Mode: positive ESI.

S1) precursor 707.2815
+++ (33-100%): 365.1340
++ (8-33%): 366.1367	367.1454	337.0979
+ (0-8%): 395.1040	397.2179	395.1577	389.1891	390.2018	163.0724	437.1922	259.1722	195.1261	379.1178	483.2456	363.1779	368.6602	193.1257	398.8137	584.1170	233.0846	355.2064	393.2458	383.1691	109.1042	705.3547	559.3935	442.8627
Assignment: Ion formula probably C40H44NaO10+. It comes off at 368 s.
Annotated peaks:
  395.1040 = C27H16NaO2+
  389.1891 = C29H25O+
  365.1340 = C20H22NaO5+

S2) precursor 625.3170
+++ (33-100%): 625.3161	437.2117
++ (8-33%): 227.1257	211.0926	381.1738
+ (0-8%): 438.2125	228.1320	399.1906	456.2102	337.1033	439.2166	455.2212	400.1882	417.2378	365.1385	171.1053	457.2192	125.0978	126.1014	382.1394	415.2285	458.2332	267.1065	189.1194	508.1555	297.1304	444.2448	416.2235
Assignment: Ion formula probably C30H50NaO12+. It comes off at 368 s.
Annotated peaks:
  625.3161 = C30H50NaO12+ precursor
  437.2117 = C21H34NaO8+ (C9H16O4 lost)
  415.2285 = C19H36NaO8+
  297.1304 = C13H22NaO6+
  267.1065 = C10H19O8+
  227.1257 = C10H20NaO4+
  211.0926 = C9H16NaO4+

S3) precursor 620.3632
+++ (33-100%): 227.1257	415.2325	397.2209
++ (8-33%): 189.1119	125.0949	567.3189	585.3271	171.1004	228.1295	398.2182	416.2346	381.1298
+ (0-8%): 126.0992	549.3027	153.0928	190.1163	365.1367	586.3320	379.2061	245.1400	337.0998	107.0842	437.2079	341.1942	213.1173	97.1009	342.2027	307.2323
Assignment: The ion is C30H54NO12+. It comes off at 369 s.
Annotated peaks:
  585.3271 = C30H49O11+ (H2O + NH3 lost)
  549.3027 = C30H45O9+ (H9NO3 lost)
  415.2325 = C21H35O8+
  398.2182 = C20H32NO7+
  397.2209 = C21H33O7+
  341.1942 = C18H29O6+
  189.1119 = C9H17O4+
  171.1004 = C9H15O3+
  125.0949 = C8H13O+

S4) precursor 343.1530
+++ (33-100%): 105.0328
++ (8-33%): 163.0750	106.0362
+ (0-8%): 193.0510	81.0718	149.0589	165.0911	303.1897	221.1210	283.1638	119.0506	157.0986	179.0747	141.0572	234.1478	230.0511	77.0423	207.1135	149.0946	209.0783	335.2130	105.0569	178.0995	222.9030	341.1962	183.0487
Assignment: [M+H]+ of C20H22O5; probably Di(propylene glycol) dibenzoate, CC(COCC(C)OC(=O)c1ccccc1)OC(=O)c1ccccc1 or a near isomer. It comes off at 369 s.
Chance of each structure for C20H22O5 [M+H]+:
  Di(propylene glycol) dibenzoate, CC(COCC(C)OC(=O)c1ccccc1)OC(=O)c1ccccc1: 29%
  2-(2-benzoyloxypropoxy)propyl benzoate, CC(COC(=O)c1ccccc1)OCC(C)OC(=O)c1ccccc1: 15%
  3-(3-benzoyloxypropoxy)propyl benzoate, O=C(OCCCOCCCOC(=O)c1ccccc1)c1ccccc1: 11%
  2-(1-benzoyloxypropan-2-yloxy)propyl benzoate, CC(COC(=O)c1ccccc1)OC(C)COC(=O)c1ccccc1: 6%
  not listed: 39%
Annotated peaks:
  165.0911 = C10H13O2+ (C10H10O3 lost)
  163.0750 = C10H11O2+ (C10H12O3 lost)
  149.0589 = C9H9O2+ (C11H14O3 lost)
  105.0328 = C7H5O+

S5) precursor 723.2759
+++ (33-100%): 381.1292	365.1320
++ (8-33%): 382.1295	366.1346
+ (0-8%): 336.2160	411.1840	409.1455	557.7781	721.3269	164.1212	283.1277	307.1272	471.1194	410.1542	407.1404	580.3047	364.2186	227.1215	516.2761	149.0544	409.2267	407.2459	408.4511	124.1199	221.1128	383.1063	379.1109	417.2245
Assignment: Ion formula probably C40H44NaO11+. This scan alone may not settle the call. It comes off at 371 s.
Annotated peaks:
  471.1194 = C29H20NaO5+
  409.1455 = C18H26NaO9+
  381.1292 = C20H22NaO6+
  365.1320 = C29H17+

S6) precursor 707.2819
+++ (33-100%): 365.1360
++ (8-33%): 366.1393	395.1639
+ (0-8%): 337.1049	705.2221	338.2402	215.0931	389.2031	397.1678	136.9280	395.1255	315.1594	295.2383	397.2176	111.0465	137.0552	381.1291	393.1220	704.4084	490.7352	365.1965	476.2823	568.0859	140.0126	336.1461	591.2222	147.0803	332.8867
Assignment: Ion formula probably C40H44NaO10+. This scan alone may not settle the call. It comes off at 372 s.
Annotated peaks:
  395.1639 = C27H23O3+

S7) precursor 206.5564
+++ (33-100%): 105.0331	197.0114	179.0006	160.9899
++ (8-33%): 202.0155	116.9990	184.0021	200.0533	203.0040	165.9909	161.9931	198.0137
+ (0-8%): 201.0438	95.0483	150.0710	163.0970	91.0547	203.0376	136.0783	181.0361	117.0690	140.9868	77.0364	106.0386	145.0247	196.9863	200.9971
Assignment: Formula: undetermined. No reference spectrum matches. It comes off at 381 s.

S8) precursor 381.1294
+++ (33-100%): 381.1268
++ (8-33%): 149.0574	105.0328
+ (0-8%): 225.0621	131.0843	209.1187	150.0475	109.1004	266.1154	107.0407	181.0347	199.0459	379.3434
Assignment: Small ions: 131.0843 C10H11+, 109.1004 C8H13+. Formula: undetermined. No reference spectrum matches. It comes off at 383 s.

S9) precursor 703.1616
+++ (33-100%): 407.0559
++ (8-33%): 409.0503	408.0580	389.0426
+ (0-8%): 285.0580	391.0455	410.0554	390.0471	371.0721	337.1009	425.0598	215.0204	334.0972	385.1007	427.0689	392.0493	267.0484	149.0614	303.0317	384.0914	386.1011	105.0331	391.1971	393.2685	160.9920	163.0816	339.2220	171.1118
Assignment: Formula candidates: C28H35N2O17S+ (97% of fragment height). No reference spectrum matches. It comes off at 385 s.

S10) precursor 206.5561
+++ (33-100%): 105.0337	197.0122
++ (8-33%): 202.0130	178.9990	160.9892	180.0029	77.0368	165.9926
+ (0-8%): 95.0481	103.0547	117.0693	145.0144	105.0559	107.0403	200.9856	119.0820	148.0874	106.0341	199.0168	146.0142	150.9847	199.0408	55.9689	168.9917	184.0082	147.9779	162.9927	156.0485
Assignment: Formula: undetermined. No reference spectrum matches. It comes off at 385 s.

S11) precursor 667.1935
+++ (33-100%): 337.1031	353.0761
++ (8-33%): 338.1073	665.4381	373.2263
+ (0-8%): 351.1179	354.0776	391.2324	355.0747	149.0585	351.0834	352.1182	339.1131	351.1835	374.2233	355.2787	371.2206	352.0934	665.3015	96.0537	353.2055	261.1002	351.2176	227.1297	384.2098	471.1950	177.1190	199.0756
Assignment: Formula candidates: C29H35N2O16+ (86% of fragment height). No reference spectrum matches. It comes off at 386 s.

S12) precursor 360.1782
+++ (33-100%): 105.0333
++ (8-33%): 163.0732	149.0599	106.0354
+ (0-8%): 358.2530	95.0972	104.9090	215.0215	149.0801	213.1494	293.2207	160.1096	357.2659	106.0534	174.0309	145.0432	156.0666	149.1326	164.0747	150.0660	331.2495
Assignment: Tentatively Di(propylene glycol) dibenzoate, CC(COCC(C)OC(=O)c1ccccc1)OC(=O)c1ccccc1 or a related isomer (C20H22O5, [M+NH4]+). This scan alone may not settle the call. It comes off at 389 s.
Chance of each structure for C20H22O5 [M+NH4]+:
  Di(propylene glycol) dibenzoate, CC(COCC(C)OC(=O)c1ccccc1)OC(=O)c1ccccc1: 42%
  2-(2-benzoyloxypropoxy)propyl benzoate, CC(COC(=O)c1ccccc1)OCC(C)OC(=O)c1ccccc1: 14%
  2-(1-benzoyloxypropan-2-yloxy)propyl benzoate, CC(COC(=O)c1ccccc1)OC(C)COC(=O)c1ccccc1: 9%
  3-(3-benzoyloxypropoxy)propyl benzoate, O=C(OCCCOCCCOC(=O)c1ccccc1)c1ccccc1: 7%
  not listed: 28%
Annotated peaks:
  149.0599 = C9H9O2+
  105.0333 = C7H5O+

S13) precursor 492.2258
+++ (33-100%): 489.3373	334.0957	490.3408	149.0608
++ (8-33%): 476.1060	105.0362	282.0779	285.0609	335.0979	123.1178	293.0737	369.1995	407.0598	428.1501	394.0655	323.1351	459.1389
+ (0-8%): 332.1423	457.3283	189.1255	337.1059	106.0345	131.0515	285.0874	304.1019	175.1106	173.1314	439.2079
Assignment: Small ions: 173.1314 C13H17+. Formula: undetermined. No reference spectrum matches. It comes off at 392 s.

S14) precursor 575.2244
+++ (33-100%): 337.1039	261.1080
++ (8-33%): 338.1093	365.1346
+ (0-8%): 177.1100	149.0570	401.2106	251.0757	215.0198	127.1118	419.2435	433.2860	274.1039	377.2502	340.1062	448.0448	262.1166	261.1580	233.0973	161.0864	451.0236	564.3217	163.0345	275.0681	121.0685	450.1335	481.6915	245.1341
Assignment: Ion formula probably C31H36NaO9+. It comes off at 395 s.
Annotated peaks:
  365.1346 = C20H22NaO5+
  337.1039 = C18H18NaO5+
  261.1080 = C13H18NaO4+

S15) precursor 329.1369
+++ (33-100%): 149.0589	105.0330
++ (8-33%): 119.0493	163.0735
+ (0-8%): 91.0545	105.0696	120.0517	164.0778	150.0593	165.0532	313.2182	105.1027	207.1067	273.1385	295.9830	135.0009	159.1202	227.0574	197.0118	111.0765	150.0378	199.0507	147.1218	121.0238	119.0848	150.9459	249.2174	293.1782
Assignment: Tentatively 2-(2-benzoyloxyethoxy)ethyl 4-methylbenzoate, Cc1ccc(C(=O)OCCOCCOC(=O)c2ccccc2)cc1 (C19H20O5, [M+H]+). It comes off at 401 s.
Chance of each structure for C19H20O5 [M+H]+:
  2-(2-benzoyloxyethoxy)ethyl 4-methylbenzoate, Cc1ccc(C(=O)OCCOCCOC(=O)c2ccccc2)cc1: 57%
  not listed: 43%
Annotated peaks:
  149.0589 = C9H9O2+ (C10H12O3 lost)
  119.0493 = C8H7O+
  105.0696 = C8H9+
  105.0330 = C7H5O+
  91.0545 = C7H7+

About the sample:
Organism: Homo sapiens
Acquired on: maXis
Study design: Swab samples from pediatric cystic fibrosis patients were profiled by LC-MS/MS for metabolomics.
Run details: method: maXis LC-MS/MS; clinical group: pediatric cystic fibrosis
Title: Pediatric CF samples
